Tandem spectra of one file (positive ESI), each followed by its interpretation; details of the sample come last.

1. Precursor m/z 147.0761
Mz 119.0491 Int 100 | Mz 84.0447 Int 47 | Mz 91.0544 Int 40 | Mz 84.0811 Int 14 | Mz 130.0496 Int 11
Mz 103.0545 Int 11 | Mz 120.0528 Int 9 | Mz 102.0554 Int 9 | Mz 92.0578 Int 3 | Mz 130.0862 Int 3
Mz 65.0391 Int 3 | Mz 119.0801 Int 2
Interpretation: Ion formula C5H11N2O3+; adduct and structure open. Much of the strong signal is not assigned to this ion. The spectrum may be mixed. tR 1.1 min. Energy setting: 40.

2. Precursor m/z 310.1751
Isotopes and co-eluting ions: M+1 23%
Mz 70.0655 Int 100 C4H8N+ | Mz 213.1227 Int 59 C10H17N2O3+ (loss of C5H7NO) | Mz 310.1750 Int 51 C15H24N3O4+ (precursor) | Mz 116.0706 Int 17 C5H10NO2+ | Mz 98.0603 Int 14 C5H8NO+
Mz 195.1125 Int 12 C10H15N2O2+ | Mz 126.0551 Int 10 C6H8NO2+ | Mz 136.0756 Int 7 C8H10NO+ | Mz 214.1254 Int 5 | Mz 84.0442 Int 4 C4H6NO+
Mz 84.0809 Int 4 | Mz 71.0690 Int 3 | Mz 129.1030 Int 3 | Mz 303.0837 Int 2
Interpretation: Likely Pro-Pro-Pro, O=C(O)C1CCCN1C(=O)C1CCCN1C(=O)C1CCCN1 or a close isomer (C15H23N3O4, [M+H]+). tR 1.3 min. Energy setting: 40.
Structure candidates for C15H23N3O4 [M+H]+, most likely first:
  Pro-Pro-Pro, O=C(O)C1CCCN1C(=O)C1CCCN1C(=O)C1CCCN1, p=0.79
  other, p=0.21

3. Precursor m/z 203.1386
Mz 86.0967 Int 100 C5H12N+ | Mz 85.0287 Int 39 C4H5O2+ | Mz 70.0655 Int 33 C4H8N+ | Mz 184.9698 Int 19 | Mz 156.9745 Int 17
Mz 116.0703 Int 17 C5H10NO2+ (loss of C4H9NO) | Mz 84.0809 Int 15 C5H10N+ | Mz 88.0870 Int 15 | Mz 179.9911 Int 13 | Mz 158.1287 Int 11
Mz 157.0767 Int 11 | Mz 69.0705 Int 9 C5H9+ | Mz 138.9639 Int 6 | Mz 71.0609 Int 6 C3H7N2+
Interpretation: Likely formula C9H18N2O3 ([M+H]+, ion C9H19N2O3+). The spectrum may be mixed. tR 1.4 min. Energy setting: 40.

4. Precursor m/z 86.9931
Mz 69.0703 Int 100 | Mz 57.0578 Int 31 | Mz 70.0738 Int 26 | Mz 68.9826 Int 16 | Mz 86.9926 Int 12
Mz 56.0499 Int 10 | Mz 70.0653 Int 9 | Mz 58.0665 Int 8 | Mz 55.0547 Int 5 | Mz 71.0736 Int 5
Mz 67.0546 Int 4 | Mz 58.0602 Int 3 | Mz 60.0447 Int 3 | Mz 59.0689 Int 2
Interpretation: Formula: undetermined. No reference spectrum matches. The spectrum may be mixed. tR 1.1 min. Energy setting: 40.

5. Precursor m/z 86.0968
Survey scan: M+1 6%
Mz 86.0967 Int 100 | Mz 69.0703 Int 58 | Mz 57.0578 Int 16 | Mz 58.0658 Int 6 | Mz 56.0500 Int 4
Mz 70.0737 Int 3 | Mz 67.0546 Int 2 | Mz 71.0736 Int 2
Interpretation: Precursor loses NH3 to 69.0703, C2H4 to 58.0658. Small ions: 69.0703 C5H9+, 56.0500 C3H6N+. Formula: undetermined. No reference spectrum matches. tR 1.1 min. Energy setting: 40.

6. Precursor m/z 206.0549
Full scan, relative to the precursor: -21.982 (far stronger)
Mz 146.9817 Int 100 C2H5NaO4P+ (loss of C3H9N) | Mz 206.0566 Int 43 C5H14NNaO4P+ (precursor) | Mz 136.0611 Int 28 | Mz 86.0968 Int 27 C5H12N+ | Mz 70.0656 Int 16 C4H8N+
Mz 178.0265 Int 15 | Mz 179.0227 Int 13 | Mz 196.0366 Int 11 | Mz 84.0806 Int 10 C5H10N+ | Mz 110.0711 Int 9
Mz 72.0811 Int 8 C4H10N+ | Mz 156.9746 Int 8 | Mz 197.0345 Int 7 | Mz 74.0606 Int 7 C3H8NO+
Interpretation: Ion formula probably C5H14NNaO4P+. tR 1.3 min. Energy setting: 40.
Structure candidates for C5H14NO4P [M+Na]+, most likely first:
  Phosphocholine, C[N+](C)(C)CCOP(=O)([O-])O, p=0.33
  CCOP(=O)(NC)OCCO (in silico), p=0.04
  other, p=0.63

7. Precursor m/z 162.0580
Mz 133.0284 Int 100 | Mz 103.0392 Int 98 | Mz 135.0445 Int 90 | Mz 58.0656 Int 78 C3H8N+ | Mz 145.0326 Int 74 C6H9O2S+ (loss of NH3)
Mz 60.0814 Int 73 C3H10N+ | Mz 121.0654 Int 47 | Mz 58.9957 Int 44 C2H3S+ | Mz 85.0289 Int 41 C4H5O2+ (loss of C2H7NS) | Mz 84.9600 Int 39
Mz 77.0391 Int 39 C6H5+ (loss of H7NO2S) | Mz 95.0499 Int 32 C6H7O+ (loss of H5NOS) | Mz 162.0582 Int 26 C6H12NO2S+ (precursor) | Mz 116.0532 Int 26 C5H10NS+ (loss of CH2O2)
Interpretation: Ion formula probably C6H12NO2S+. The spectrum may be mixed. tR 1.3 min. Energy setting: 40.
Structure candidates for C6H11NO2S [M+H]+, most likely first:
  CC1(C)NC(C(=O)O)CS1, p=0.15
  S-1-Propenyl-cysteine, CC=CSCC(N)C(=O)O, p=0.06
  2-ethyl-1,3-thiazolidine-4-carboxylic acid, CCC1NC(C(=O)O)CS1, p=0.05
  other, p=0.74

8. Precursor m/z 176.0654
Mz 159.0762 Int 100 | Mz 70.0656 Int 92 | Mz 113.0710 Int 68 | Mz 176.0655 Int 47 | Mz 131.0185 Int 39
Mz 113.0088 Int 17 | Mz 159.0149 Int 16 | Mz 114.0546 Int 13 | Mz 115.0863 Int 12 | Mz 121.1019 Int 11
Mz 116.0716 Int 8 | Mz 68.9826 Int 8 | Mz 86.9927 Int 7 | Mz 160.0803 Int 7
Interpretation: Small ions: 113.0710 C5H9N2O+. Formula: undetermined. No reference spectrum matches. The spectrum may be mixed. tR 1.2 min. Energy setting: 40.

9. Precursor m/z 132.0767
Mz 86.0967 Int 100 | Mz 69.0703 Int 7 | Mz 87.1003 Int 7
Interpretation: Ion formula probably C4H10N3O2+. The call may need more than this one scan. Much of the strong signal is not assigned to this ion. The spectrum may be mixed. tR 1.1 min. Energy setting: 40.

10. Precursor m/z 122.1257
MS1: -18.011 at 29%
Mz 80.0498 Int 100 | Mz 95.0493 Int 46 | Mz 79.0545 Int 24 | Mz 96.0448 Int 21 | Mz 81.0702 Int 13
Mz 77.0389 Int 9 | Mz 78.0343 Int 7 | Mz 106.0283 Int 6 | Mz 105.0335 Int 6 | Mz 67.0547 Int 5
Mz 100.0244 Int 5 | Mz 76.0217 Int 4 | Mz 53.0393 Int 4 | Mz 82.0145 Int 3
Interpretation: Formula: undetermined. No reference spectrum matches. tR 1.2 min. Energy setting: 40.

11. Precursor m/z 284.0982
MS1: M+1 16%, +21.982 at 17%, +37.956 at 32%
Mz 152.0563 Int 100 C5H6N5O+ | Mz 70.0656 Int 16 C4H8N+ | Mz 135.0300 Int 6 C5H3N4O+ | Mz 153.0596 Int 4 | Mz 84.0807 Int 3
Mz 169.0960 Int 2 | Mz 116.0706 Int 2
Interpretation: [M+H]+ of C10H13N5O5; best candidate, uncertain: Guanosine, Nc1nc2c(ncn2C2OC(CO)C(O)C2O)c(=O)[nH]1. tR 1.3 min. Energy setting: 40.
Structure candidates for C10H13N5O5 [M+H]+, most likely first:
  Guanosine, Nc1nc2c(ncn2C2OC(CO)C(O)C2O)c(=O)[nH]1, p=0.66
  other, p=0.34

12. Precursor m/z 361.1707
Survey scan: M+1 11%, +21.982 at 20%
Mz 201.1223 Int 100 | Mz 86.0966 Int 96 C5H12N+ | Mz 133.0600 Int 75 C4H9N2O3+ | Mz 72.0812 Int 44 C4H10N+ | Mz 229.1182 Int 38 C10H17N2O4+
Mz 70.0656 Int 36 C4H8N+ | Mz 88.0395 Int 24 C3H6NO2+ | Mz 84.0813 Int 22 C5H10N+ | Mz 116.0707 Int 19 C5H10NO2+ | Mz 173.0923 Int 19 C7H13N2O3+
Mz 84.0449 Int 18 C4H6NO+ | Mz 87.0558 Int 18 C3H7N2O+ | Mz 129.1026 Int 15 C6H13N2O+ | Mz 156.1024 Int 14 C8H14NO2+
Interpretation: Likely formula C14H24N4O7 ([M+H]+, ion C14H25N4O7+). tR 1.3 min. Energy setting: 40.

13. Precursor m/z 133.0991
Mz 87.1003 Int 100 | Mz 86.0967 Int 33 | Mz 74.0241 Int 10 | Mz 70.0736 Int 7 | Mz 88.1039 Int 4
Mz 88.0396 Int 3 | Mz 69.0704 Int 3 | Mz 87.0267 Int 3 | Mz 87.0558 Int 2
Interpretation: Small ions: 86.0967 C5H12N+, 74.0241 C2H4NO2+. Formula: undetermined. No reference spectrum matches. The spectrum may be mixed. tR 1.1 min. Energy setting: 40.

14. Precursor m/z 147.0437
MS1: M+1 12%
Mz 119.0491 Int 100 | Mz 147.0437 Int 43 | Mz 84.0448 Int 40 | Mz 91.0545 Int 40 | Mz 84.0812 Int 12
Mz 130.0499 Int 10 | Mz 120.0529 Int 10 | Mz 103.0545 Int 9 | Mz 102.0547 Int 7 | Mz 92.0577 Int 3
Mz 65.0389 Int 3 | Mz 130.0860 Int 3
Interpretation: Precursor loses CO to 119.0491. Small ions: 103.0545 C8H7+, 91.0545 C7H7+, 84.0812 C5H10N+, 84.0448 C4H6NO+. Formula: undetermined. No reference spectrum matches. tR 1.1 min. Energy setting: 40.

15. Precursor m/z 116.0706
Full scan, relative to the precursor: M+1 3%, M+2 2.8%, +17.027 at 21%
Mz 70.0656 Int 100 C4H8N+ (loss of CH2O2) | Mz 116.0706 Int 21 C5H10NO2+ (precursor) | Mz 71.0691 Int 4
Interpretation: Likely Proline, O=C(O)C1CCCN1 or a close isomer (C5H9NO2, [M+H]+). tR 1.1 min. Energy setting: 40.
Structure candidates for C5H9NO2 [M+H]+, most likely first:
  Proline, O=C(O)C1CCCN1, p=0.46
  other, p=0.54

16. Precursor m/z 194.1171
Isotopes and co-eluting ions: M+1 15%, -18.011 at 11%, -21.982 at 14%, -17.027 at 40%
Mz 194.1170 Int 100 C11H16NO2+ (precursor) | Mz 135.0439 Int 83 C8H7O2+ (loss of C3H9N) | Mz 163.0386 Int 45 | Mz 163.0746 Int 31 C10H11O2+ (loss of CH5N) | Mz 58.0657 Int 18 C3H8N+
Mz 107.0489 Int 12 C7H7O+ (loss of C4H9NO) | Mz 170.9132 Int 9 | Mz 177.0907 Int 9 C11H13O2+ (loss of NH3) | Mz 188.9245 Int 9 | Mz 138.0661 Int 7
Mz 135.0676 Int 4 | Mz 136.0458 Int 4 | Mz 177.1635 Int 4 | Mz 121.0643 Int 4 C8H9O+ (loss of C3H7NO)
Interpretation: Likely formula C11H15NO2 ([M+H]+, ion C11H16NO2+). tR 1.3 min. Energy setting: 40.
Structure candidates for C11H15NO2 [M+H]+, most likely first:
  3,4-Methylenedioxy-N-methylamphetamine (MDMA), CNC(C)Cc1ccc2c(c1)OCO2, p=0.12
  n-methylsalsolinol, CC1c2cc(O)c(O)cc2CCN1C, p=0.05
  4-[2-(methylamino)propyl]benzoic acid, CNC(C)Cc1ccc(C(=O)O)cc1, p=0.04
  other, p=0.79

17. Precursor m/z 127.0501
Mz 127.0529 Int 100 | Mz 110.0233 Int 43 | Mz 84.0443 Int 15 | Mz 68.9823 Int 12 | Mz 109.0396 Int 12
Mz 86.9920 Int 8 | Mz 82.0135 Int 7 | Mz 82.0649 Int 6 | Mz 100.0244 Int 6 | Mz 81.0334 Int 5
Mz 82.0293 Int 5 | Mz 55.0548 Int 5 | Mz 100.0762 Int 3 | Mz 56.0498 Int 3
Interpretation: Precursor loses NH3 to 110.0233, HNCO to 84.0443. Candidate ion formulas, none certain: C5H7N2O2+ 0.96. Top candidate: [M+H]+ of C5H6N2O2. If C5H7N2O2+: assigned ions: 110.0233 C5H4NO2+, 109.0396 C5H5N2O+, 84.0443 C4H6NO+, 82.0293 C4H4NO+, 56.0498 C3H6N+, 55.0548 C4H7+. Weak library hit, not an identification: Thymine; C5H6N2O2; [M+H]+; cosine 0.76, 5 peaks. The spectrum may be mixed. tR 1.3 min. Energy setting: 40.

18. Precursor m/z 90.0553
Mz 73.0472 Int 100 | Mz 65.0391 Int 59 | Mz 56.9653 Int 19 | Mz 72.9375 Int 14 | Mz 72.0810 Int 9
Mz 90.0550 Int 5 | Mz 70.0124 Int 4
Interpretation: Reads as siloxane background ion. tR 1.1 min. Energy setting: 40.

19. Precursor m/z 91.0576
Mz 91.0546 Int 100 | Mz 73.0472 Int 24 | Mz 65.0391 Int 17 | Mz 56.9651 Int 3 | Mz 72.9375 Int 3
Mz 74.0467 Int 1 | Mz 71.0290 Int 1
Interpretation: Reads as siloxane background ion. The spectrum may be mixed. tR 1.1 min. Energy setting: 40.

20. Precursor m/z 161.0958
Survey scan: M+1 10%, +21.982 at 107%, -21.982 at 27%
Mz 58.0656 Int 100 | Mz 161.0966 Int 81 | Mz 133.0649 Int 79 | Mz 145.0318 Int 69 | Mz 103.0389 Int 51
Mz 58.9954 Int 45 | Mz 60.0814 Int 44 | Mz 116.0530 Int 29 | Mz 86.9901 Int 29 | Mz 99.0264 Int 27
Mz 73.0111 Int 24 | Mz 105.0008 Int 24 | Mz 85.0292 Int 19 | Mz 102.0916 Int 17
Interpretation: Ion formula probably C11H13O+. Much of the strong signal is not assigned to this ion. tR 1.4 min. Energy setting: 40.

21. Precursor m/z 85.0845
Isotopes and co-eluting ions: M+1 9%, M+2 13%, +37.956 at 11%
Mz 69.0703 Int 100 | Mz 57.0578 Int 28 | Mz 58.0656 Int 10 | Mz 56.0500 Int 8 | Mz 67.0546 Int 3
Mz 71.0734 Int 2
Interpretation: Formula: undetermined. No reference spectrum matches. tR 1.1 min. Energy setting: 40.

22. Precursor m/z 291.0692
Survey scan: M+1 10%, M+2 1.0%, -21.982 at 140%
Mz 159.0273 Int 100 C5H4N4NaO+ | Mz 291.0690 Int 22 C10H12N4NaO5+ (precursor) | Mz 160.0297 Int 4 | Mz 70.0654 Int 2
Interpretation: [M+Na]+ of C10H12N4O5, probably Inosine, O=c1nc[nH]c2c1ncn2C1OC(CO)C(O)C1O. Likely class: Purine nucleosides. tR 1.3 min. Energy setting: 40.
Structure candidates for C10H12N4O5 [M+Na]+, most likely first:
  Inosine, O=c1nc[nH]c2c1ncn2C1OC(CO)C(O)C1O, p=0.74
  Allopurinol riboside, OCC1OC(n2ncc3c(O)ncnc32)C(O)C1O, p=0.04
  other, p=0.22

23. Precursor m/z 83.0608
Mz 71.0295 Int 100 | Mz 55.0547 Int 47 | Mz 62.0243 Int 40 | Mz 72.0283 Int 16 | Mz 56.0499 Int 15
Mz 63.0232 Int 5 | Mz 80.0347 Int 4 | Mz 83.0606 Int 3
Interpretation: Small ions: 56.0499 C3H6N+, 55.0547 C4H7+. Formula: undetermined. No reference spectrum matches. The spectrum may be mixed. tR 1.2 min. Energy setting: 40.

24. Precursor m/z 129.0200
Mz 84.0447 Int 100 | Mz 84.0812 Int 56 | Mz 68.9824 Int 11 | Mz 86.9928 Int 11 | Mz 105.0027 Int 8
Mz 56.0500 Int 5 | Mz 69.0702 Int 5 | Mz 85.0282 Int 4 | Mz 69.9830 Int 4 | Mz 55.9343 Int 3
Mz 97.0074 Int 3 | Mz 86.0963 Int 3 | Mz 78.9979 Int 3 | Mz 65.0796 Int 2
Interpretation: Formula: undetermined. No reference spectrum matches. The spectrum may be mixed. tR 1.3 min. Energy setting: 40.

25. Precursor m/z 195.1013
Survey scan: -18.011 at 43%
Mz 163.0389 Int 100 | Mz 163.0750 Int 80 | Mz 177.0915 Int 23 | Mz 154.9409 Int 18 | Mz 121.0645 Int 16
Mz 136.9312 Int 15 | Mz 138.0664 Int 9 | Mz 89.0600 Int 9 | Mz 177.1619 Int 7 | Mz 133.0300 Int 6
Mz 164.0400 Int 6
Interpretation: Likely formula C11H14O3 ([M+H]+, ion C11H15O3+). tR 1.2 min. Energy setting: 40.

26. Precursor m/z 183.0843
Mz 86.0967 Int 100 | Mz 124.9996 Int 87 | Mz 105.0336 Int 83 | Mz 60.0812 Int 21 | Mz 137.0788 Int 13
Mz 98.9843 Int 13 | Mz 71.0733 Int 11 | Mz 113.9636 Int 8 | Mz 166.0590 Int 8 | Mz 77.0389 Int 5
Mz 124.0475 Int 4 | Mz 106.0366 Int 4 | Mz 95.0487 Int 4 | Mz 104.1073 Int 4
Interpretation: Ion formula C9H12NO3+; adduct and structure open. The selected precursor is its M+1 isotope peak. The spectrum may be mixed. tR 1.2 min. Energy setting: 40.

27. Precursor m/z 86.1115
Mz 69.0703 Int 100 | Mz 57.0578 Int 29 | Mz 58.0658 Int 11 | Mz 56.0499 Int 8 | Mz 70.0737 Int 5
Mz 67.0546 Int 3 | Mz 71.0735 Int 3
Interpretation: Formula: undetermined. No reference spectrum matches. The spectrum may be mixed. tR 1.1 min. Energy setting: 40.

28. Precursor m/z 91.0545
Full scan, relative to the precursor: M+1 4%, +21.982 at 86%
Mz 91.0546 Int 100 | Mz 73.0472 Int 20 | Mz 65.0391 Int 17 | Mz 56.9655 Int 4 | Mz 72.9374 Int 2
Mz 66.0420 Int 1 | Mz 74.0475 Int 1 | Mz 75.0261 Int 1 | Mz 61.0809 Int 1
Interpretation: Reads as siloxane background ion. tR 1.1 min. Energy setting: 40.

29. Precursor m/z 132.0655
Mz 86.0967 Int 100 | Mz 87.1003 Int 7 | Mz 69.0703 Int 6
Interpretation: Ion formula probably C5H10NO3+. Much of the strong signal is not assigned to this ion. The spectrum may be mixed. tR 1.1 min. Energy setting: 40.

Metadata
Species: Homo sapiens
Acquired on: Thermo Orbitrap Exploris 120
Material: whole blood
Method: positive ion mode, C18
This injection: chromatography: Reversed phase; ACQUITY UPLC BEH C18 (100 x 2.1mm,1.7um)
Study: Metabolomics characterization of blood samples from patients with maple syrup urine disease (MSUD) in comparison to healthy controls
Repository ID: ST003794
